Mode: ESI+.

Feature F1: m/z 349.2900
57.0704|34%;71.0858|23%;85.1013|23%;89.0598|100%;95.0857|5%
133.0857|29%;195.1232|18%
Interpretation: Low-mass fragments fit 89.0598 C4H9O2+, 85.1013 C6H13+, 71.0858 C5H11+, 57.0704 C4H9+. Formula: undetermined. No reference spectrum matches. Retention 157 s.

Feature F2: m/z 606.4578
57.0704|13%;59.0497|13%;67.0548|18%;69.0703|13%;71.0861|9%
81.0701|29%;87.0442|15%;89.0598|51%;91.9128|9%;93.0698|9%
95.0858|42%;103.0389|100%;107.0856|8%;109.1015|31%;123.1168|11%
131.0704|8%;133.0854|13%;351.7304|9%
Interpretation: Candidate ion formulas, none certain: C32H64NO9+ (90% of fragment height). The first would be C32H60O9 as [M+NH4]+. Under C32H64NO9+: fragments: 131.0704 C6H11O3+, 123.1168 C9H15+, 109.1015 C8H13+, 107.0856 C8H11+, 103.0389 C4H7O3+, 95.0858 C7H11+, 93.0698 C7H9+, 87.0442 C4H7O2+, 81.0701 C6H9+, 71.0861 C5H11+, 69.0703 C5H9+, 67.0548 C5H7+, 59.0497 C3H7O+, 57.0704 C4H9+. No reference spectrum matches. Retention 168 s.

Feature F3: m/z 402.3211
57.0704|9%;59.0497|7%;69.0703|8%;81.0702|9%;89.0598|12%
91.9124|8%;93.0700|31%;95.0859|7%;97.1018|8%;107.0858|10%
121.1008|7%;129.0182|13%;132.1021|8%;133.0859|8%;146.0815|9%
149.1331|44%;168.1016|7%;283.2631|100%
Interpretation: Ion formula probably C22H44NO5+. Retention 158 s.
Peaks: 283.2631 = C18H35O2+ (loss of C4H9NO3) | 168.1016 = C9H14NO2+ | 149.1331 = C11H17+ | 146.0815 = C6H12NO3+ | 132.1021 = C6H14NO2+ | 129.0182 = C5H5O4+ | 121.1008 = C9H13+ | 107.0858 = C8H11+ | 97.1018 = C7H13+ | 95.0859 = C7H11+ | 93.0700 = C7H9+ | 81.0702 = C6H9+ | 69.0703 = C5H9+ | 59.0497 = C3H7O+ | 57.0704 = C4H9+

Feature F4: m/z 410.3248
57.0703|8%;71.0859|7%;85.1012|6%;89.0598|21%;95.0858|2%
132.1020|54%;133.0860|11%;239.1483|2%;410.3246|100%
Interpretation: Low-mass fragments fit 133.0860 C6H13O3+, 132.1020 C6H14NO2+, 89.0598 C4H9O2+, 85.1012 C6H13+, 71.0859 C5H11+, 57.0703 C4H9+. Formula: undetermined. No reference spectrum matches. Retention 156 s.

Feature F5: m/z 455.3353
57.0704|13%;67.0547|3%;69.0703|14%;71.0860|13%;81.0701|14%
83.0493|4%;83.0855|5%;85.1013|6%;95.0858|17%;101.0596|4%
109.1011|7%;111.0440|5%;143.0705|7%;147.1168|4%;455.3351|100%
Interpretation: Candidate ion formulas, none certain: C26H47O6+ (100% of fragment height). The first would be C26H46O6 as [M+H]+. Under C26H47O6+: main product ions: 147.1168 C11H15+, 143.0705 C7H11O3+, 111.0440 C6H7O2+, 109.1011 C8H13+, 101.0596 C5H9O2+, 95.0858 C7H11+, 85.1013 C6H13+, 83.0855 C6H11+, 83.0493 C5H7O+, 81.0701 C6H9+, 71.0860 C5H11+, 69.0703 C5H9+, 67.0547 C5H7+, 57.0704 C4H9+. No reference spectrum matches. Retention 166 s.

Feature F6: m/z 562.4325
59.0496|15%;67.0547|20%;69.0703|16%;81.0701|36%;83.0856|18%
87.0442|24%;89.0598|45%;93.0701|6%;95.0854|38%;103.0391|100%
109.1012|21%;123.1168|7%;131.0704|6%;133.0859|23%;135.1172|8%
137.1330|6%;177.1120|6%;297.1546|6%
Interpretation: Candidate ion formulas, none certain: C30H60NO8+ (100% of fragment height). Under C30H60NO8+: fragment formulas: 297.1546 C12H25O8+, 137.1330 C10H17+, 135.1172 C10H15+, 131.0704 C6H11O3+, 123.1168 C9H15+, 109.1012 C8H13+, 103.0391 C4H7O3+, 95.0854 C7H11+, 93.0701 C7H9+, 87.0442 C4H7O2+, 83.0856 C6H11+, 81.0701 C6H9+, 69.0703 C5H9+, 67.0547 C5H7+, 59.0496 C3H7O+. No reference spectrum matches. Retention 167 s.

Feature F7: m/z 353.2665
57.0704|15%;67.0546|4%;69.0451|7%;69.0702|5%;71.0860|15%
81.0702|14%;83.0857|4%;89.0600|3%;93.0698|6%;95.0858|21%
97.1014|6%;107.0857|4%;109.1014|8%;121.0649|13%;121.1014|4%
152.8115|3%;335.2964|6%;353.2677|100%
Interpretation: Low-mass fragments fit 121.1014 C9H13+, 121.0649 C8H9O+, 109.1014 C8H13+, 107.0857 C8H11+, 97.1014 C7H13+, 95.0858 C7H11+, 93.0698 C7H9+, 89.0600 C4H9O2+, 83.0857 C6H11+, 81.0702 C6H9+, 71.0860 C5H11+, 69.0702 C5H9+, 69.0451 C3H5N2+, 67.0546 C5H7+, 57.0704 C4H9+. Candidate ion formulas, none certain: C19H38NaO4+ (80% of fragment height). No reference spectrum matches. Retention 157 s.

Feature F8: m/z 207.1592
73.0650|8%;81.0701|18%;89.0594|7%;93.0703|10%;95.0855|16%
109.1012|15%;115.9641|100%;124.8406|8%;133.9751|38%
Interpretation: Ion formula probably C10H23O4+. Retention 161 s.

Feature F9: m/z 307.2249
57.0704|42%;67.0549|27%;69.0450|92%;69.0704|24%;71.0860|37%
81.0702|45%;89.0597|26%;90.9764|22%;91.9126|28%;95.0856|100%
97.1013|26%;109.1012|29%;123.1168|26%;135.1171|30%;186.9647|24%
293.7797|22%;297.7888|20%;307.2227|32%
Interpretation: Low-mass fragments fit 123.1168 C9H15+, 109.1012 C8H13+, 97.1013 C7H13+, 95.0856 C7H11+, 89.0597 C4H9O2+, 81.0702 C6H9+, 71.0860 C5H11+, 69.0704 C5H9+, 69.0450 C3H5N2+, 67.0549 C5H7+, 57.0704 C4H9+. Formula: undetermined. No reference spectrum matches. Retention 156 s.

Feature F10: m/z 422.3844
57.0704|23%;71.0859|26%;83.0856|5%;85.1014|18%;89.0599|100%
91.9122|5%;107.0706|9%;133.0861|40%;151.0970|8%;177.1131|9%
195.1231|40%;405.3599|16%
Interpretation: [M+NH4]+ of C23H48O5; probably 2-[2-[2-(2-pentadecoxyethoxy)ethoxy]ethoxy]ethanol, CCCCCCCCCCCCCCCOCCOCCOCCOCCO or a near isomer. Likely class: Organooxygen compounds. Retention 172 s.
Peaks: 195.1231 = C8H19O5+ | 151.0970 = C6H15O4+ | 107.0706 = C4H11O3+ | 85.1014 = C6H13+ | 83.0856 = C6H11+ | 71.0859 = C5H11+ | 57.0704 = C4H9+
Possible structures for C23H48O5 [M+NH4]+ (probability): 2-[2-[2-(2-pentadecoxyethoxy)ethoxy]ethoxy]ethanol, CCCCCCCCCCCCCCCOCCOCCOCCOCCO: 0.71 | something else: 0.29

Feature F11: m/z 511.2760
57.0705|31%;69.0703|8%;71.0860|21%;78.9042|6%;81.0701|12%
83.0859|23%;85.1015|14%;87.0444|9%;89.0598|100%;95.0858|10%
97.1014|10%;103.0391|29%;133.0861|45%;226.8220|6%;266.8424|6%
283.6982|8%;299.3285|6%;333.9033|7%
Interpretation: Low-mass fragments fit 133.0861 C6H13O3+, 103.0391 C4H7O3+, 97.1014 C7H13+, 95.0858 C7H11+, 89.0598 C4H9O2+, 87.0444 C4H7O2+, 85.1015 C6H13+, 83.0859 C6H11+, 81.0701 C6H9+, 71.0860 C5H11+, 69.0703 C5H9+, 57.0705 C4H9+. Candidate ion formulas, none certain: C23H43O12+ (76% of fragment height). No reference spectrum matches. Retention 170 s.

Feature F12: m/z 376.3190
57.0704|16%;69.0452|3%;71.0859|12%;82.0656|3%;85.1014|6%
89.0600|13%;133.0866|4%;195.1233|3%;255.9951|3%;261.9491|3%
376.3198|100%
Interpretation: Low-mass fragments fit 133.0866 C6H13O3+, 89.0600 C4H9O2+, 85.1014 C6H13+, 82.0656 C5H8N+, 71.0859 C5H11+, 69.0452 C3H5N2+, 57.0704 C4H9+. Formula: undetermined. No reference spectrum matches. Retention 161 s.

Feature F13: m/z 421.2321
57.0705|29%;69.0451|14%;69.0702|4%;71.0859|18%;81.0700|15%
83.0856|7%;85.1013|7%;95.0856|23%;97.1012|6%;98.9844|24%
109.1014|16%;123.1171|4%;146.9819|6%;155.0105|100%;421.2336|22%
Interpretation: Likely Tri(butoxyethyl)phosphate, CCCCOCCOP(=O)(OCCOCCCC)OCCOCCCC (C18H39O7P, [M+Na]+). Likely class: Organic phosphoric acids and derivatives. A better scan would help confirm this. Retention 155 s.
Peaks: 421.2336 = C18H39NaO7P+ (precursor) | 146.9819 = C2H5NaO4P+ | 123.1171 = C9H15+ | 109.1014 = C8H13+ | 97.1012 = C7H13+ | 95.0856 = C7H11+ | 85.1013 = C6H13+ | 83.0856 = C6H11+ | 81.0700 = C6H9+ | 71.0859 = C5H11+ | 69.0702 = C5H9+ | 57.0705 = C4H9+ (*CCCC)
Possible structures for C18H39O7P [M+Na]+ (probability): Tri(butoxyethyl)phosphate, CCCCOCCOP(=O)(OCCOCCCC)OCCOCCCC: 0.74 | something else: 0.26

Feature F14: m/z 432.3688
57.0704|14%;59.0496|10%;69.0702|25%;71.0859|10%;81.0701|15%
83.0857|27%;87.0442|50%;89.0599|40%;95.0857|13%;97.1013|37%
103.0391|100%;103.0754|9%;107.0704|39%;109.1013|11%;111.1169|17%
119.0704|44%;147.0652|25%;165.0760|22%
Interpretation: Likely formula C24H46O5 ([M+NH4]+, ion C24H50NO5+). Retention 173 s.
Peaks: 165.0760 = C6H13O5+ | 147.0652 = C6H11O4+ | 119.0704 = C5H11O3+ | 111.1169 = C8H15+ | 109.1013 = C8H13+ | 107.0704 = C4H11O3+ | 103.0754 = C5H11O2+ | 103.0391 = C4H7O3+ | 97.1013 = C7H13+ | 95.0857 = C7H11+ | 87.0442 = C4H7O2+ | 83.0857 = C6H11+ | 81.0701 = C6H9+ | 71.0859 = C5H11+ | 69.0702 = C5H9+ | 59.0496 = C3H7O+ | 57.0704 = C4H9+

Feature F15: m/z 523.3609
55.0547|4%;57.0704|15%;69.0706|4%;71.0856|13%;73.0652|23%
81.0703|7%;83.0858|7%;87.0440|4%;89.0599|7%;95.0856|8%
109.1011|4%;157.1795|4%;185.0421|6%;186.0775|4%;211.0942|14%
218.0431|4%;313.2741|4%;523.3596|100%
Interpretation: Ion formula probably C28H52NaO7+. Another ion of the same compound would help confirm this. Retention 169 s.
Peaks: 523.3596 = C28H52NaO7+ (precursor) | 313.2741 = C19H37O3+ | 211.0942 = C9H16NaO4+ | 185.0421 = C6H10NaO5+ | 109.1011 = C8H13+ | 95.0856 = C7H11+ | 87.0440 = C4H7O2+ | 83.0858 = C6H11+ | 81.0703 = C6H9+ | 73.0652 = C4H9O+ | 71.0856 = C5H11+ | 69.0706 = C5H9+ | 57.0704 = C4H9+ | 55.0547 = C4H7+

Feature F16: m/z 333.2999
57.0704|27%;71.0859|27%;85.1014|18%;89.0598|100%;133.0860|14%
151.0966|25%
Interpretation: Tentatively 2-[2-(2-tridecoxyethoxy)ethoxy]ethanol, CCCCCCCCCCCCCOCCOCCOCCO or a related isomer (C19H40O4, [M+H]+). Retention 165 s.
Peaks: 151.0966 = C6H15O4+ (loss of C13H26) | 85.1014 = C6H13+ | 71.0859 = C5H11+ | 57.0704 = C4H9+
Possible structures for C19H40O4 [M+H]+ (probability): 2-[2-(2-tridecoxyethoxy)ethoxy]ethanol, CCCCCCCCCCCCCOCCOCCOCCO: 0.47 | 2-[2-[2-(11-methyldodecoxy)ethoxy]ethoxy]ethanol, CC(C)CCCCCCCCCCOCCOCCOCCO: 0.04 | something else: 0.49

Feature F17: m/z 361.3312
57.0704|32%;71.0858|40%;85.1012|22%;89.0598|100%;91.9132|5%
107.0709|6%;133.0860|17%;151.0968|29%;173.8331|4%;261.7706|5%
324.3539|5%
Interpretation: Tentatively 2-[2-(2-pentadecoxyethoxy)ethoxy]ethanol, CCCCCCCCCCCCCCCOCCOCCOCCO or a related isomer (C21H44O4, [M+H]+). Likely class: Organooxygen compounds. Retention 173 s.
Peaks: 151.0968 = C6H15O4+ | 107.0709 = C4H11O3+ | 85.1012 = C6H13+ | 71.0858 = C5H11+ | 57.0704 = C4H9+
Possible structures for C21H44O4 [M+H]+ (probability): 2-[2-(2-pentadecoxyethoxy)ethoxy]ethanol, CCCCCCCCCCCCCCCOCCOCCOCCO: 0.66 | something else: 0.34

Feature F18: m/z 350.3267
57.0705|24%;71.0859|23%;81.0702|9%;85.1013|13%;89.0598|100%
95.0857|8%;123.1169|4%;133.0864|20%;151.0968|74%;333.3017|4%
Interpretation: Tentatively 2-[2-(2-tridecoxyethoxy)ethoxy]ethanol, CCCCCCCCCCCCCOCCOCCOCCO or a related isomer (C19H40O4, [M+NH4]+). Likely class: Organooxygen compounds. Retention 164 s.
Peaks: 333.3017 = C19H41O4+ (loss of NH3) | 151.0968 = C6H15O4+ (loss of C13H29N) | 123.1169 = C9H15+ | 95.0857 = C7H11+ | 85.1013 = C6H13+ | 81.0702 = C6H9+ | 71.0859 = C5H11+ | 57.0705 = C4H9+
Possible structures for C19H40O4 [M+NH4]+ (probability): 2-[2-(2-tridecoxyethoxy)ethoxy]ethanol, CCCCCCCCCCCCCOCCOCCOCCO: 0.57 | 2-[2-[2-(11-methyldodecoxy)ethoxy]ethoxy]ethanol, CC(C)CCCCCCCCCCOCCOCCOCCO: 0.07 | something else: 0.36

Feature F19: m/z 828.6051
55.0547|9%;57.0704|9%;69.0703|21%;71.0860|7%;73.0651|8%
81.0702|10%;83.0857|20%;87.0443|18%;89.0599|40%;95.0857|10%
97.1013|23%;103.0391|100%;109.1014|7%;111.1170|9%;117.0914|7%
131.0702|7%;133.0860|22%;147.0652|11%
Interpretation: Low-mass fragments fit 133.0860 C6H13O3+, 117.0914 C6H13O2+, 111.1170 C8H15+, 109.1014 C8H13+, 103.0391 C4H7O3+, 97.1013 C7H13+, 95.0857 C7H11+, 89.0599 C4H9O2+, 87.0443 C4H7O2+, 83.0857 C6H11+, 81.0702 C6H9+, 73.0651 C4H9O+, 71.0860 C5H11+, 69.0703 C5H9+, 57.0704 C4H9+, 55.0547 C4H7+. Formula: undetermined. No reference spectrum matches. Retention 172 s.

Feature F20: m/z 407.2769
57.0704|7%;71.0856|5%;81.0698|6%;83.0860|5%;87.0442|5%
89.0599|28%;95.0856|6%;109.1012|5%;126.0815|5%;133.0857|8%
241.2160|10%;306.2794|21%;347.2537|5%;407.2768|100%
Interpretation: Ion formula probably C22H40NaO5+. Another ion of the same compound would help confirm this. Retention 159 s.
Peaks: 407.2768 = C22H40NaO5+ (precursor) | 241.2160 = C15H29O2+ (loss of C7H11NaO3) | 109.1012 = C8H13+ | 95.0856 = C7H11+ | 87.0442 = C4H7O2+ | 83.0860 = C6H11+ | 81.0698 = C6H9+ | 71.0856 = C5H11+ | 57.0704 = C4H9+

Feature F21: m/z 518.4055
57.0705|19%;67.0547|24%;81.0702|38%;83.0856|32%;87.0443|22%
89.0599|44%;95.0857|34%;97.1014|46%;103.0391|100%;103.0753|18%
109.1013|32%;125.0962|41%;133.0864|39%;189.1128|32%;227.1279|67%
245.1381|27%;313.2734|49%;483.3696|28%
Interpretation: Ion formula probably C28H56NO7+. Retention 168 s.
Peaks: 483.3696 = C28H51O6+ (loss of H2O + NH3) | 313.2734 = C19H37O3+ | 245.1381 = C12H21O5+ | 227.1279 = C12H19O4+ | 189.1128 = C9H17O4+ | 125.0962 = C8H13O+ | 109.1013 = C8H13+ | 103.0753 = C5H11O2+ | 103.0391 = C4H7O3+ | 97.1014 = C7H13+ | 95.0857 = C7H11+ | 87.0443 = C4H7O2+ | 83.0856 = C6H11+ | 81.0702 = C6H9+ | 67.0547 = C5H7+ | 57.0705 = C4H9+

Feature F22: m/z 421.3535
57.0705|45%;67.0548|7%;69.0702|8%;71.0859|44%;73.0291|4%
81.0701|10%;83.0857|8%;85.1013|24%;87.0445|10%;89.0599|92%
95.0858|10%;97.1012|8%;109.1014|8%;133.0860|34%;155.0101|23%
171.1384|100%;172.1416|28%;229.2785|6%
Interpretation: Tentatively 2-[2-[2-[2-(2-tridecoxyethoxy)ethoxy]ethoxy]ethoxy]ethanol, CCCCCCCCCCCCCOCCOCCOCCOCCOCCO or a related isomer (C23H48O6, [M+H]+). Likely class: Organooxygen compounds. Retention 165 s.
Peaks: 171.1384 = C10H19O2+ | 109.1014 = C8H13+ | 97.1012 = C7H13+ | 95.0858 = C7H11+ | 87.0445 = C4H7O2+ | 85.1013 = C6H13+ | 83.0857 = C6H11+ | 81.0701 = C6H9+ | 73.0291 = C3H5O2+ | 71.0859 = C5H11+ | 69.0702 = C5H9+ | 67.0548 = C5H7+ | 57.0705 = C4H9+
Possible structures for C23H48O6 [M+H]+ (probability): 2-[2-[2-[2-(2-tridecoxyethoxy)ethoxy]ethoxy]ethoxy]ethanol, CCCCCCCCCCCCCOCCOCCOCCOCCOCCO: 0.63 | something else: 0.37

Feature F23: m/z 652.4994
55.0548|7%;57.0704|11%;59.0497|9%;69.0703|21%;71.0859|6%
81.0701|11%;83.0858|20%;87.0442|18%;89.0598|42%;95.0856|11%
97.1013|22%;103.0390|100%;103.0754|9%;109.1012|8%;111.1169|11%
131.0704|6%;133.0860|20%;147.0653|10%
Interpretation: Likely formula C34H66O10 ([M+NH4]+, ion C34H70NO10+). Likely class: Carboxylic acids and derivatives. Retention 173 s.
Peaks: 147.0653 = C6H11O4+ | 131.0704 = C6H11O3+ | 111.1169 = C8H15+ | 109.1012 = C8H13+ | 103.0754 = C5H11O2+ | 103.0390 = C4H7O3+ | 97.1013 = C7H13+ | 95.0856 = C7H11+ | 87.0442 = C4H7O2+ | 83.0858 = C6H11+ | 81.0701 = C6H9+ | 71.0859 = C5H11+ | 69.0703 = C5H9+ | 59.0497 = C3H7O+ | 57.0704 = C4H9+ | 55.0548 = C4H7+
Possible structures for C34H66O10 [M+NH4]+ (probability): CCCCCCCCC=CCCCCCCCCOCCOCCOCCOCCOCCOCCOCCOCC(=O)O (in silico): 0.21 | something else: 0.79

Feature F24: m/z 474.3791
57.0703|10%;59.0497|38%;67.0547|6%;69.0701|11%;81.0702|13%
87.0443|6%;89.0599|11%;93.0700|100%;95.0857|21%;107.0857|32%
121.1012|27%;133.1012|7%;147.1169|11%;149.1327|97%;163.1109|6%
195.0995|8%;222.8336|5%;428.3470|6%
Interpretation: Candidate ion formulas, none certain: C26H52NO6+ (85% of fragment height). Under C26H52NO6+: assigned ions: 149.1327 C11H17+, 147.1169 C11H15+, 133.1012 C10H13+, 121.1012 C9H13+, 107.0857 C8H11+, 95.0857 C7H11+, 93.0700 C7H9+, 87.0443 C4H7O2+, 81.0702 C6H9+, 69.0701 C5H9+, 67.0547 C5H7+, 59.0497 C3H7O+, 57.0703 C4H9+. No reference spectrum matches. Retention 165 s.

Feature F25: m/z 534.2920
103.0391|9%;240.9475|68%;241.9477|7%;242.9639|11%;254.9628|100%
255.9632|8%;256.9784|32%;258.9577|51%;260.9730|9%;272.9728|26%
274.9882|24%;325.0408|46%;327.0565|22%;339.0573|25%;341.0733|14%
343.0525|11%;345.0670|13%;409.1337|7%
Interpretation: Low-mass fragments fit 103.0391 C4H7O3+. Formula: undetermined. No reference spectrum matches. Retention 170 s.

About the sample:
Mass spectrometer: Q Exactive
Study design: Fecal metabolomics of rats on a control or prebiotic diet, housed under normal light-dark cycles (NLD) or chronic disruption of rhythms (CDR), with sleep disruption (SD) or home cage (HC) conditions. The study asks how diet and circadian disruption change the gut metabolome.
Sample metadata: run type: blank
Title: ONR Primary - Rat - fecal
Keywords: ONR, Stool, metabolomics, sleep, GNPS
MassIVE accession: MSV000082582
